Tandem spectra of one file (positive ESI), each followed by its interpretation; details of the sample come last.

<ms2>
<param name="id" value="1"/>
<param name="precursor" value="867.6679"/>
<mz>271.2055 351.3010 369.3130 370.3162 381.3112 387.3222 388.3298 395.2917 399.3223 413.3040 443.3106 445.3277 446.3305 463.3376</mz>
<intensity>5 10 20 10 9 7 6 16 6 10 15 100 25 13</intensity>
<ann>"C19H27O+" "" "" "" "" "" "" "" "" "" "" "" "" ""</ann>
</ms2>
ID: Ion C52H92NaO8+, likely [2M+Na]+ of C26H46O4; structure open. Class: Steroids and steroid derivatives. This ion alone may not settle the call. Confidence 0.83. tR 343 s.

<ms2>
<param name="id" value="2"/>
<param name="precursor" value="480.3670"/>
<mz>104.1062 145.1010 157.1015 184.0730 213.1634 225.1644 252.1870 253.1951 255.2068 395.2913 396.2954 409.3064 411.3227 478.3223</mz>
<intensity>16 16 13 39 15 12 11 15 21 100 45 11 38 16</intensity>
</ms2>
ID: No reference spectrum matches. No formula scored well. Low-mass fragments fit 157.1015 C12H13+, 145.1010 C11H13+, 104.1062 C5H14NO+. Commonly read as 104.1062 (choline), though other structures fit. tR 371 s.

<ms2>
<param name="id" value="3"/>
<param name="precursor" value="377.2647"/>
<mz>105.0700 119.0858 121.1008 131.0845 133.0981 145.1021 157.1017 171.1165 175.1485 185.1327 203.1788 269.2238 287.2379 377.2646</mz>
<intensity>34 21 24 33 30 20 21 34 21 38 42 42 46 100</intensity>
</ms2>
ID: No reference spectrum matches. Ranked ion formulas (unconfirmed): C21H38NaO4+ 0.10. Low-mass fragments fit 157.1017 C12H13+, 119.0858 C9H11+, 105.0700 C8H9+. tR 410 s.

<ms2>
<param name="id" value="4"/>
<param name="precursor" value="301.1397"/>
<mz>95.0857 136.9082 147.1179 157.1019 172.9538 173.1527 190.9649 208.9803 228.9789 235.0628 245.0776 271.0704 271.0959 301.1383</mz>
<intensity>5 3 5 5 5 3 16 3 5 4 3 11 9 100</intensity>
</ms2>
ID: Tentative composition C16H22NaO4+. A better scan would help confirm this. tR 380 s.

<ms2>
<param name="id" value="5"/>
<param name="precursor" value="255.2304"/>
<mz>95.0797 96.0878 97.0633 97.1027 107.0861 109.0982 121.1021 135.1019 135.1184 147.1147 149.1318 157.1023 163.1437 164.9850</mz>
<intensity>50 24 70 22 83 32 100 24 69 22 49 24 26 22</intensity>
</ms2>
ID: Tentative composition C16H31O2+. Some main peaks are unassigned, so the spectrum may be mixed. tR 421 s.

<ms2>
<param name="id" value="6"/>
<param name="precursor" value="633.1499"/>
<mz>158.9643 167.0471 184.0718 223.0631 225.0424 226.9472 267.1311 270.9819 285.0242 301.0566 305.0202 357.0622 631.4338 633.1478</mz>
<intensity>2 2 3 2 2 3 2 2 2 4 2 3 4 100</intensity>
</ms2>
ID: Likely siloxane background ion. A better scan would help confirm this. Confidence 0.93. tR 488 s.

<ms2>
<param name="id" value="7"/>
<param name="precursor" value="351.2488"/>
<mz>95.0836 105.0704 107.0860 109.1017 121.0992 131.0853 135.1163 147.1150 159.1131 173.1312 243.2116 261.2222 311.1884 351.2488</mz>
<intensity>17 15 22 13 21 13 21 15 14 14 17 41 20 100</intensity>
<ann>"" "C8H9+" "C8H11+" "C8H13+" "" "C10H11+" "C10H15+" "" "" "" "C18H27+" "C18H29O+ (loss of CH7NaO3)" "" "C19H36NaO4+ (precursor)"</ann>
</ms2>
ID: Tentatively the lipid MG 16:1 (C19H36O4, [M+Na]+). This ion alone may not settle the call. Confidence 0.69. tR 400 s.

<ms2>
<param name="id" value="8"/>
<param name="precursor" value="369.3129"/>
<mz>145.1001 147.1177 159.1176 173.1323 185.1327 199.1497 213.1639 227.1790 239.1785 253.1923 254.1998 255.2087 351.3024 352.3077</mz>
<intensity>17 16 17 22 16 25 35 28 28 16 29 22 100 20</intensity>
<ann>"C11H13+" "C11H15+" "C12H15+" "C13H17+" "C14H17+" "C15H19+" "C16H21+" "C17H23+" "C18H23+" "C19H25+" "" "C19H27+" "C26H39+ (loss of H2O)" ""</ann>
</ms2>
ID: Ion C26H41O+, likely [M+H-2H2O]+ of C26H44O3; structure open. Class: Steroids and steroid derivatives. Confidence 0.89. tR 407 s.
Structure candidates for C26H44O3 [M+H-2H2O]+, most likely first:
  C=C(C)CCC(C)C1CCC2C3C(O)CC4CC(O)CCC4(C)C3CC(O)C12C 20%
  C=CCCCC(C)C1CCC2C3C(O)CC4CC(O)CCC4(C)C3CC(O)C12C (in silico) 11%
  something else 69%

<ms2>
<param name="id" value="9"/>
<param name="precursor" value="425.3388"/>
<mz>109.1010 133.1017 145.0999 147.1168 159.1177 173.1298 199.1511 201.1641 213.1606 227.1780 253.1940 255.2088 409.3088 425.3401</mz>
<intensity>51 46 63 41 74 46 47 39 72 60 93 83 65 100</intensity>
<ann>"C8H13+" "C10H13+" "C11H13+" "C11H15+" "C12H15+" "" "" "C15H21+" "" "C17H23+" "C19H25+" "C19H27+" "C28H41O2+ (loss of CH4)" "C29H45O2+ (precursor)"</ann>
</ms2>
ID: Tentative composition C29H45O2+. This ion alone may not settle the call. Confidence 0.78. tR 376 s.

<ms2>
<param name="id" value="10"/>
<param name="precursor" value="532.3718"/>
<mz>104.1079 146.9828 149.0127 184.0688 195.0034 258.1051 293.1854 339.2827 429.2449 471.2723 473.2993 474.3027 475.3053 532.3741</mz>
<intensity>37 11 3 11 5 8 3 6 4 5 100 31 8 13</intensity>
<ann>"C5H14NO+" "" "" "" "" "" "" "" "" "" "C23H47NaO6P+ (loss of C3H9N)" "" "" "C26H56NNaO6P+ (precursor)"</ann>
</ms2>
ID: Probably LPC O-18:0, C26H56NO6P, as [M+Na]+. Confidence 0.76. tR 396 s.

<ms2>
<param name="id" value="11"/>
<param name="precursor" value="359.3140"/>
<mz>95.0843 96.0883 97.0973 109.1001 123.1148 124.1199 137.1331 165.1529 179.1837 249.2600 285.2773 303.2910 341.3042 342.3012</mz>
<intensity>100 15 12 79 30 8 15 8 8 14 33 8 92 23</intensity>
<ann>"C7H11+" "" "" "C8H13+" "" "" "C10H17+" "" "" "" "C18H37O2+ (loss of C3H6O2)" "C18H39O3+ (loss of C3H4O)" "C21H41O3+ (loss of H2O)" ""</ann>
</ms2>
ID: Tentatively the lipid MG 18:0 (C21H42O4, [M+H]+). A better scan would help confirm this. Confidence 0.60. tR 459 s.

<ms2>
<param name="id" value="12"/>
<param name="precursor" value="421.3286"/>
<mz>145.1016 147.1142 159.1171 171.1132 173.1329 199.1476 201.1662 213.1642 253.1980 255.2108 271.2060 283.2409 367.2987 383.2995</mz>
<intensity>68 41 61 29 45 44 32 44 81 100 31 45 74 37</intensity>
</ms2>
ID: The ion is C26H45O4+. Some main peaks are unassigned, so the spectrum may be mixed. tR 333 s.

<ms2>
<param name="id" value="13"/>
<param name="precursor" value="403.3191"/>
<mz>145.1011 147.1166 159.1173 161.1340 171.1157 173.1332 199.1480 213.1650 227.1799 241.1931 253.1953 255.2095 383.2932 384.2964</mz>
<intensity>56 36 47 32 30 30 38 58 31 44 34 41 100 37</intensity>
<ann>"C11H13+" "C11H15+" "C12H15+" "" "C13H15+" "C13H17+" "C15H19+" "C16H21+" "C17H23+" "C18H25+" "" "C19H27+" "" ""</ann>
</ms2>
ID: The ion is C26H43O3+. Class: Steroids and steroid derivatives. Confidence 1.00. tR 333 s.

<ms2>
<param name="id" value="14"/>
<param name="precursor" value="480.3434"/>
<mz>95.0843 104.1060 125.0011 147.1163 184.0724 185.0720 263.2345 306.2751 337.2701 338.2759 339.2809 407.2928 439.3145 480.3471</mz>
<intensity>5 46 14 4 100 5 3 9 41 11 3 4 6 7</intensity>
<ann>"C7H11+" "C5H14NO+" "C2H6O4P+" "" "C5H15NO4P+" "" "" "" "C21H37O3+" "" "" "C21H44O5P+ (loss of C3H7NO)" "C22H48O6P+ (loss of C2H3N)" "C24H51NO6P+ (precursor)"</ann>
</ms2>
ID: Tentatively the lipid LPE O-19:1 (C24H50NO6P, [M+H]+). Confidence 0.64. tR 341 s.

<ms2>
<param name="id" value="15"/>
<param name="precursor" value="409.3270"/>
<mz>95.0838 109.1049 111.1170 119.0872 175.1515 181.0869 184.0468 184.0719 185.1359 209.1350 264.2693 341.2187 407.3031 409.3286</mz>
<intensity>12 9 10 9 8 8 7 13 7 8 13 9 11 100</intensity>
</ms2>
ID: Tentative composition C21H47NO4P+. The selected precursor is its M+1 isotope peak. tR 471 s.

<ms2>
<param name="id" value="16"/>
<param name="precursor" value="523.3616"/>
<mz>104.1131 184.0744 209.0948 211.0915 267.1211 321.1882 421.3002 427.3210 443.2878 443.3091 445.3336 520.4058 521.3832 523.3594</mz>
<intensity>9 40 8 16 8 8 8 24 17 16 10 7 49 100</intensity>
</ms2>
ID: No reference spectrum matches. No formula scored well. tR 485 s.

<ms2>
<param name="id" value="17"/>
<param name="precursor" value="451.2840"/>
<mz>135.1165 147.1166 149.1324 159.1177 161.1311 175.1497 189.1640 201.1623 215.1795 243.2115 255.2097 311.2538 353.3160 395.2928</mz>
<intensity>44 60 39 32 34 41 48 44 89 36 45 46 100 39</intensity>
<ann>"C10H15+" "C11H15+" "C11H17+" "C12H15+" "" "" "C14H21+" "" "C16H23+" "C18H27+" "" "" "" ""</ann>
</ms2>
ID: Tentative composition C27H40NaO4+. This ion alone may not settle the call. Confidence 0.86. tR 335 s.

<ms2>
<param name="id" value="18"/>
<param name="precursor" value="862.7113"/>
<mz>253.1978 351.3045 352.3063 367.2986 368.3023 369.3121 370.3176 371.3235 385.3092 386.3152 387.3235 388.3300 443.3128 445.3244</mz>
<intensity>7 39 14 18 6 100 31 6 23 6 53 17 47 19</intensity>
<ann>"" "C26H39+" "" "C26H39O+" "" "C26H41O+" "" "" "C26H41O2+" "" "C26H43O2+" "" "C28H43O4+" ""</ann>
</ms2>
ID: Ion C52H96NO8+, likely [2M+NH4]+ of C26H46O4; structure open. Class: Steroids and steroid derivatives. This ion alone may not settle the call. Confidence 0.90. tR 343 s.

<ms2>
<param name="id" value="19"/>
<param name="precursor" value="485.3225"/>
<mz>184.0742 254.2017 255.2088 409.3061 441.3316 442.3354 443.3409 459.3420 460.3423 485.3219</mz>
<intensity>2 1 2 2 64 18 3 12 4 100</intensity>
<ann>"" "" "" "" "C27H46NaO3+ (loss of CO2)" "" "" "" "" "C28H46NaO5+ (precursor)"</ann>
</ms2>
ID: Tentative composition C28H46NaO5+. Confidence 0.70. tR 347 s.

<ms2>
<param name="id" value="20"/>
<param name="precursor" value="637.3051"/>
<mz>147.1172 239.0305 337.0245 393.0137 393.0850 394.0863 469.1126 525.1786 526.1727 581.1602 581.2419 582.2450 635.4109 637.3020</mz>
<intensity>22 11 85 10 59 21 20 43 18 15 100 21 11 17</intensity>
<ann>"C11H15+" "" "" "" "C15H23O8P2+" "" "C21H27O8P2+" "C25H35O8P2+" "" "" "C29H43O8P2+ (loss of C4H8)" "" "" "C33H51O8P2+ (precursor)"</ann>
</ms2>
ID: Tentative composition C33H51O8P2+. Confidence 0.58. tR 451 s.
Structure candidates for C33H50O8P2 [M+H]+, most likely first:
  CC(C)(C)c1ccc(OP2(=O)OCC3(CO2)COP(=O)(Oc2ccc(C(C)(C)C)cc2C(C)(C)C)OC3)c(C(C)(C)C)c1 47%
  something else 53%

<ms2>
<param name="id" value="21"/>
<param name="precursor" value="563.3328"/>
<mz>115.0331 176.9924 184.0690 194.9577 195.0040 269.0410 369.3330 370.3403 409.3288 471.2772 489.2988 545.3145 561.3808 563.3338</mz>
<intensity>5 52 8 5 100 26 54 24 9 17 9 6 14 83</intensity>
<ann>"" "C3H7NaO5P+" "" "" "" "" "C23H45O3+" "" "" "" "" "" "" "C26H53NaO9P+ (precursor)"</ann>
</ms2>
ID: Tentatively the lipid LPG 20:0 (C26H53O9P, [M+Na]+). Confidence 0.52. tR 445 s.

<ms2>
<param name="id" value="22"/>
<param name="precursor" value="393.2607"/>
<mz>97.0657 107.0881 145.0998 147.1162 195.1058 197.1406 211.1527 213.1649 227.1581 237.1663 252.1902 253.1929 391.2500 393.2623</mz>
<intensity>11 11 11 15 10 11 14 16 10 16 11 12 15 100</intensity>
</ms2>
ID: The ion is C21H38NaO5+. This ion alone may not settle the call. tR 341 s.

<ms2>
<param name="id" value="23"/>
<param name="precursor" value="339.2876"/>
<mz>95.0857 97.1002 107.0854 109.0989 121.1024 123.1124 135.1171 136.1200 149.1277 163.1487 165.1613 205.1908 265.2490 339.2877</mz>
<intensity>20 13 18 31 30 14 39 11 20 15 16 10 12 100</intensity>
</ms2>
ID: The ion is C21H39O3+. A better scan would help confirm this. tR 433 s.

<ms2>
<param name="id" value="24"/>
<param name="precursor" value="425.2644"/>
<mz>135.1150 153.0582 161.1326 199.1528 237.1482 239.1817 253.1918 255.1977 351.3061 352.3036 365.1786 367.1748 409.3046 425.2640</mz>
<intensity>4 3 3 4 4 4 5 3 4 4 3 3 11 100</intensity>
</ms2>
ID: The ion is C20H42O7P+. A better scan would help confirm this. tR 407 s.

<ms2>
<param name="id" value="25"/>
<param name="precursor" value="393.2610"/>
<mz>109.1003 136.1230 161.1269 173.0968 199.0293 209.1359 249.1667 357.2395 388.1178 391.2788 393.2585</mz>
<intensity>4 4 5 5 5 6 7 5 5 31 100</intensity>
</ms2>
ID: Tentative composition C21H38NaO5+. This ion alone may not settle the call. tR 431 s.

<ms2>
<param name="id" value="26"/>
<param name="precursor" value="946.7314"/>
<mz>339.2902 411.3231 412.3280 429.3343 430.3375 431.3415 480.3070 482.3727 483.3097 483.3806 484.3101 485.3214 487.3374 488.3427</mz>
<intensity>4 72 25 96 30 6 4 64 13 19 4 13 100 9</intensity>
<ann>"C21H39O3+" "C28H43O2+" "" "C28H45O3+" "" "" "" "" "C30H43O5+" "C32H51O3+" "" "" "" ""</ann>
</ms2>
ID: Tentative composition C56H100NO10+. This ion alone may not settle the call. Confidence 0.70. tR 362 s.

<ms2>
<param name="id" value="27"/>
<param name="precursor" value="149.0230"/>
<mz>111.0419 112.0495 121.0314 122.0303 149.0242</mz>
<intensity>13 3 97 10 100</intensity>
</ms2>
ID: The ion is C8H5O3+. tR 380 s.

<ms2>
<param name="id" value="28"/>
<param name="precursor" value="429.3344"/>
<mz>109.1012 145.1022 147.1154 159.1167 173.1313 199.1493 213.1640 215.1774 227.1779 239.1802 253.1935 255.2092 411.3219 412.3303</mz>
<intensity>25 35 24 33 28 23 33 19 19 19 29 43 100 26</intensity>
<ann>"C8H13+" "C11H13+" "C11H15+" "C12H15+" "C13H17+" "C15H19+" "C16H21+" "C16H23+" "C17H23+" "C18H23+" "C19H25+" "C19H27+" "C28H43O2+ (loss of H2O)" ""</ann>
</ms2>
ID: [M+H-2H2O]+ of C28H48O5; a weak lead is CC(CCCC(C)C1CCC2C3C(O)CC4CC(O)CCC4(C)C3CC(O)C12C)CC(=O)O or something close to it. Class: Steroids and steroid derivatives. Confidence 0.51. tR 371 s.

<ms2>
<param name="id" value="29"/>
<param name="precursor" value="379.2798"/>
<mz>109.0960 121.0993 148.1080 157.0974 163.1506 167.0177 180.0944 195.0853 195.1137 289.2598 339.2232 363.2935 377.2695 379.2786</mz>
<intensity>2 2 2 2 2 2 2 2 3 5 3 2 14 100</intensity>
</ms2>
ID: The ion is C21H40NaO4+. This ion alone may not settle the call. tR 432 s.

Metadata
Source given for the study: animalia
Mass spectrometer: maXis
Preparation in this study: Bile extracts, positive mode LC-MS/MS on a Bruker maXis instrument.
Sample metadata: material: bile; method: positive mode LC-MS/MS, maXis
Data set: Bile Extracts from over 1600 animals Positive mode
Keywords: Bile Acids, Animals, Bile Salts
Repository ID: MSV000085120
